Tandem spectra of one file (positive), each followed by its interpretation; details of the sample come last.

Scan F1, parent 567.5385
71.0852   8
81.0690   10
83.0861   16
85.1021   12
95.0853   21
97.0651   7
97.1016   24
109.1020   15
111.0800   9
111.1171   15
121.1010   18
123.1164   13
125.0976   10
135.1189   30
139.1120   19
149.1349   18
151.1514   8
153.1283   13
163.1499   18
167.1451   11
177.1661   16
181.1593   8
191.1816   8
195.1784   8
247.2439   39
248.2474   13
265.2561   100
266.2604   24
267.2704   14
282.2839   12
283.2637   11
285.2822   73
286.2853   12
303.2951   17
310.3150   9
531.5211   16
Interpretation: The ion is C36H71O4+. Observed at 647 s.

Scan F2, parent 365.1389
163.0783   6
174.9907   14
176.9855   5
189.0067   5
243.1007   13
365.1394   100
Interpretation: The ion is C20H22NaO5+. This scan alone may not settle the call. Observed at 647 s.

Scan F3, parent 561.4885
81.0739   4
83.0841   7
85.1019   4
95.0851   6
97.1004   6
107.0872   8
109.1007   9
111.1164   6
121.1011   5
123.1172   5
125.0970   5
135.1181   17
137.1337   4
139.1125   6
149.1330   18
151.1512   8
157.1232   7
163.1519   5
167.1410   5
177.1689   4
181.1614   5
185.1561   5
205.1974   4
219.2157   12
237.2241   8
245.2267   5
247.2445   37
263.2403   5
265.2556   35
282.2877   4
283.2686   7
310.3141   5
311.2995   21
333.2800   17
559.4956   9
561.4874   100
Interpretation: The ion is C36H65O4+. This scan alone may not settle the call. Observed at 650 s.
Fragment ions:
  561.4874 precursor
  333.2800 C22H37O2+
  265.2556 C18H33O+
  247.2445 C18H31+
  245.2267 C18H29+
  237.2241 C16H29O+
  205.1974 C15H25+
  157.1232 C9H17O2+
  149.1330 C11H17+
  139.1125 C9H15O+
  137.1337 C10H17+
  135.1181 C10H15+
  125.0970 C8H13O+
  123.1172 C9H15+
  121.1011 C9H13+
  111.1164 C8H15+
  109.1007 C8H13+
  107.0872 C8H11+
  97.1004 C7H13+
  95.0851 C7H11+
  85.1019 C6H13+
  83.0841 C6H11+

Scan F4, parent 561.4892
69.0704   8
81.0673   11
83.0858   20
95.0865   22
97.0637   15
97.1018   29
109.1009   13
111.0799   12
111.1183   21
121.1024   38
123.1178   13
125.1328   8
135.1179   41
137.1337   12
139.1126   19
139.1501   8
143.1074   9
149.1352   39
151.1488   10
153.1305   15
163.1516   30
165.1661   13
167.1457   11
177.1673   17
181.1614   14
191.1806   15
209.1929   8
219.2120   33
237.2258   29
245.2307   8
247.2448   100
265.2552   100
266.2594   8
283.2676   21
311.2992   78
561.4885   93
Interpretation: The ion is C36H65O4+. This scan alone may not settle the call. Observed at 655 s.
Fragment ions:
  561.4885 precursor
  265.2552 C18H33O+
  247.2448 C18H31+
  219.2120 C16H27+
  191.1806 C14H23+
  151.1488 C11H19+
  143.1074 C8H15O2+
  139.1126 C9H15O+
  137.1337 C10H17+
  135.1179 C10H15+
  125.1328 C9H17+
  123.1178 C9H15+
  121.1024 C9H13+
  111.1183 C8H15+
  111.0799 C7H11O+
  109.1009 C8H13+
  97.1018 C7H13+
  97.0637 C6H9O+
  95.0865 C7H11+
  83.0858 C6H11+
  69.0704 C5H9+

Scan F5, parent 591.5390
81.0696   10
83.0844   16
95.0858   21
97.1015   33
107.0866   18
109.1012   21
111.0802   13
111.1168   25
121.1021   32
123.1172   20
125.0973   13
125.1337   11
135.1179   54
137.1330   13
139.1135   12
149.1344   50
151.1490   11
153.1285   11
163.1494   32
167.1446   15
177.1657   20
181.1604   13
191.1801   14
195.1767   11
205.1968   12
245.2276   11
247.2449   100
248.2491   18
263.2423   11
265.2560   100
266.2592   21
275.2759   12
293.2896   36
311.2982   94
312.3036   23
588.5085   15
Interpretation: The ion is C38H71O4+. Observed at 656 s.
Fragment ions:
  311.2982 C20H39O2+
  275.2759 C20H35+
  247.2449 C18H31+
  245.2276 C18H29+
  205.1968 C15H25+
  191.1801 C14H23+
  181.1604 C12H21O+
  177.1657 C13H21+
  167.1446 C11H19O+
  163.1494 C12H19+
  153.1285 C10H17O+
  151.1490 C11H19+
  149.1344 C11H17+
  139.1135 C9H15O+
  137.1330 C10H17+
  135.1179 C10H15+
  125.1337 C9H17+
  125.0973 C8H13O+
  123.1172 C9H15+
  121.1021 C9H13+
  111.1168 C8H15+
  111.0802 C7H11O+
  109.1012 C8H13+
  107.0866 C8H11+
  97.1015 C7H13+
  95.0858 C7H11+
  83.0844 C6H11+
  81.0696 C6H9+

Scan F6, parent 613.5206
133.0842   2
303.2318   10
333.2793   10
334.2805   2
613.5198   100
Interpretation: Ion formula probably C38H70NaO4+. Observed at 662 s.
Structure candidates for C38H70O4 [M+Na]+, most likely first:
  9-[(9Z,12Z)-octadeca-9,12-dienoyl]oxyicosanoic acid, CCCCCC=CCC=CCCCCCCCC(=O)OC(CCCCCCCCCCC)CCCCCCCC(=O)O: 0.06
  CCCCCCCCC=CCCCCCCCCCC(=O)OC(CC=CCCCCCCCC(=O)O)CCCCCC: 0.06
  8-[(9Z,12Z)-octadeca-9,12-dienoyl]oxyicosanoic acid, CCCCCC=CCC=CCCCCCCCC(=O)OC(CCCCCCCCCCCC)CCCCCCC(=O)O: 0.05
  12-[(9Z,12Z)-octadeca-9,12-dienoyl]oxyicosanoic acid, CCCCCC=CCC=CCCCCCCCC(=O)OC(CCCCCCCC)CCCCCCCCCCC(=O)O: 0.04
  11-[(9Z,12Z)-octadeca-9,12-dienoyl]oxyicosanoic acid, CCCCCC=CCC=CCCCCCCCC(=O)OC(CCCCCCCCC)CCCCCCCCCC(=O)O: 0.04
  something else: 0.75

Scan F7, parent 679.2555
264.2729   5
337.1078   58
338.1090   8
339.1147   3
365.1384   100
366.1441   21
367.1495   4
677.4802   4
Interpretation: Ranked ion formulas (unconfirmed): C33H43O15+ 0.13. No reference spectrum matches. Observed at 671 s.

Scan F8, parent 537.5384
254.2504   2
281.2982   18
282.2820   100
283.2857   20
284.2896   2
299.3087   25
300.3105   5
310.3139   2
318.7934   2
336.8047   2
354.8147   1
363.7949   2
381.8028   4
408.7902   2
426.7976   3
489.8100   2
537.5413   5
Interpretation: [M+H]+ of C34H68N2O2; a weak lead is N-[2-(hexadecanoylamino)ethyl]hexadecanamide, CCCCCCCCCCCCCCCC(=O)NCCNC(=O)CCCCCCCCCCCCCCC or something close to it. Observed at 679 s.
Structure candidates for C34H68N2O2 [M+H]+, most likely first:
  N-[2-(hexadecanoylamino)ethyl]hexadecanamide, CCCCCCCCCCCCCCCC(=O)NCCNC(=O)CCCCCCCCCCCCCCC: 0.66
  something else: 0.34
Fragment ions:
  537.5413 precursor
  299.3087 C18H39N2O+
  282.2820 C18H36NO+
  281.2982 C18H37N2+

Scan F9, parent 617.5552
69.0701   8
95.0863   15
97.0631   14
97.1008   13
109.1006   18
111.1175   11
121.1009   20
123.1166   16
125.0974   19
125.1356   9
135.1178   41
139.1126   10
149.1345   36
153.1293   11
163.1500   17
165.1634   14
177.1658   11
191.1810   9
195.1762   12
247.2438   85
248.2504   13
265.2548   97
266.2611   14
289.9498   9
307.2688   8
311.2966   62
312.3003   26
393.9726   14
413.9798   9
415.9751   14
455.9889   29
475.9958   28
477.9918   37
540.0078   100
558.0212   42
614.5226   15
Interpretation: Small ions: 163.1500 C12H19+, 153.1293 C10H17O+, 135.1178 C10H15+, 111.1175 C8H15+, 97.1008 C7H13+, 95.0863 C7H11+, 69.0701 C5H9+. Formula: undetermined. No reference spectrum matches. Observed at 679 s.

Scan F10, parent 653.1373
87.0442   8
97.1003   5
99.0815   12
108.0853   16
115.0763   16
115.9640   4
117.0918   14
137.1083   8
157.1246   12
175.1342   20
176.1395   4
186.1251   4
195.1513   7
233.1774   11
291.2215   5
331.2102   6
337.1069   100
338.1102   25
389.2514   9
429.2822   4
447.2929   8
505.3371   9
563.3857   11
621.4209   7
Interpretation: Small ions: 137.1083 C8H13N2+, 97.1003 C7H13+, 87.0442 C4H7O2+. Formula: undetermined. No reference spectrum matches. Observed at 682 s.

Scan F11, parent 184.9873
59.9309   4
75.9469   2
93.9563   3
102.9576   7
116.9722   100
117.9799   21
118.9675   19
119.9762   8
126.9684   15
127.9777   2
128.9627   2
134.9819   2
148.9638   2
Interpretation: Reads as inorganic or metal-containing ion. Observed at 710 s.

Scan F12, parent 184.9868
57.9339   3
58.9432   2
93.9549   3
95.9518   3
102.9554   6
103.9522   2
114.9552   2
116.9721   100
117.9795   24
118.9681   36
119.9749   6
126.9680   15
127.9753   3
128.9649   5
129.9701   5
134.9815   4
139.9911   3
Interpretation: Reads as inorganic or metal-containing ion. Observed at 719 s.

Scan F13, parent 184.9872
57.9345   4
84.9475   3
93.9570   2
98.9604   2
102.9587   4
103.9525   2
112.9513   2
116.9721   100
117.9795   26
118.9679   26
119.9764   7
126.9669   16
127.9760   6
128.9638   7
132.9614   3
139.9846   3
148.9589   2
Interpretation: Reads as inorganic or metal-containing ion. Observed at 723 s.

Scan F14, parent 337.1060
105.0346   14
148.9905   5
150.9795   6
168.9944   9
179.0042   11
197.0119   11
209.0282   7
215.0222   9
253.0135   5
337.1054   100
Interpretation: Ion formula probably C18H18NaO5+. This scan alone may not settle the call. Observed at 750 s.

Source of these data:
Organism: Homo sapiens
Acquired on: maXis
Preparation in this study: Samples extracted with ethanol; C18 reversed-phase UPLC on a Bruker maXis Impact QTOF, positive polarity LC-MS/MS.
Material: feces
Clinical group: healthy late preterm infant
Method: C18 RP-UPLC maXis Impact positive mode
Tags: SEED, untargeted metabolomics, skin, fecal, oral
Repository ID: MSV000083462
